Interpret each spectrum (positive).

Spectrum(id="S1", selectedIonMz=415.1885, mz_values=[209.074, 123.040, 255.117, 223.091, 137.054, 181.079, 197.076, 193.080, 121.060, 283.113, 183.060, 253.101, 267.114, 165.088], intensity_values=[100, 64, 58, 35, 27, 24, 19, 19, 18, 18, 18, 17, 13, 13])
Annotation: Candidate ion formulas, none certain: C19H31N2O6S+ (score 0.11, explains 96%). Eluted at 11.6 min.

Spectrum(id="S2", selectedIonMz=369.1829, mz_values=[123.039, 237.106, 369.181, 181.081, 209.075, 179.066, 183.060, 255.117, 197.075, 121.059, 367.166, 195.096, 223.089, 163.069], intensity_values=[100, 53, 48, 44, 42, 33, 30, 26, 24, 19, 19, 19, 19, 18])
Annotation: Best ion formula, uncertain: C17H30NaO7+. This scan alone may not settle the call. Much of the strong signal is not assigned to this ion. Eluted at 11.4 min.

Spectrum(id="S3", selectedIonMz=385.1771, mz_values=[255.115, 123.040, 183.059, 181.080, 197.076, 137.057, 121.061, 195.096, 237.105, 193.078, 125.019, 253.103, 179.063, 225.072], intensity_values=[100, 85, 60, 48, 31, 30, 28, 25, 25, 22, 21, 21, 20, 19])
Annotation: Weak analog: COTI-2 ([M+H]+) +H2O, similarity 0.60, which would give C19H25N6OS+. Candidate ion formulas, none certain: C18H29N2O5S+ (score 0.09, explains 91%). Eluted at 11.3 min.

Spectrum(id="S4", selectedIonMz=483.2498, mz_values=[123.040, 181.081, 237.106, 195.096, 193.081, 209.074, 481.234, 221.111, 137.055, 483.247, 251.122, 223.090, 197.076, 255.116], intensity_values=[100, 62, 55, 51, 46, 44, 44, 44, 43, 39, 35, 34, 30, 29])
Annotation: Best ion formula, uncertain: C23H40NaO9+. This scan alone may not settle the call. Eluted at 11.5 min.

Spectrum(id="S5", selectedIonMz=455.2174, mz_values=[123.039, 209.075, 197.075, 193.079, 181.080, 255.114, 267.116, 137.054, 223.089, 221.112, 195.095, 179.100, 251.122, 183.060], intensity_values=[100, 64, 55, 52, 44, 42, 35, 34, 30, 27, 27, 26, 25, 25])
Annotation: Unknown. Eluted at 11.4 min.

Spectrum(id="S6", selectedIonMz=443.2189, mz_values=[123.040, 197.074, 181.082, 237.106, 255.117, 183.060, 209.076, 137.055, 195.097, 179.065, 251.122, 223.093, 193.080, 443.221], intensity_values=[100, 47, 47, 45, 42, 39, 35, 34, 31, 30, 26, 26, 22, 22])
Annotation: Candidate ion formulas, none certain: C21H35N2O6S+ (score 0.11, explains 100%). Eluted at 11.7 min.

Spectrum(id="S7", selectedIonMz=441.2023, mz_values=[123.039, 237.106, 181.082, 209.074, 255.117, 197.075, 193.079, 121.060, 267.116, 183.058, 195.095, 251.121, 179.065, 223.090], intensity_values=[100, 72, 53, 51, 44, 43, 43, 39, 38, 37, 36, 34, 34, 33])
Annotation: Unassigned. Eluted at 11.3 min.

Spectrum(id="S8", selectedIonMz=515.2380, mz_values=[123.039, 209.074, 197.075, 181.080, 255.118, 195.096, 193.080, 237.105, 211.090, 223.091, 267.115, 121.059, 269.129, 311.141], intensity_values=[100, 43, 40, 40, 35, 31, 31, 29, 25, 25, 25, 22, 21, 21], label=["", "", "", "", "", "", "C6H13N2O5+", "", "", "", "", "", "", "C11H23N2O8+"])
Annotation: Best ion formula, uncertain: C21H35N6O9+. The call may need more than this one scan. Eluted at 11.1 min.

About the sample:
Organism or sample type: Mus musculus
Instrument: maXis
Preparation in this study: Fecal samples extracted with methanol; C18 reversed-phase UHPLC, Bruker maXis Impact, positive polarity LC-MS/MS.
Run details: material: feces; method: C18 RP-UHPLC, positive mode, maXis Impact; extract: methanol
Data set: SEED Mouse Fecal
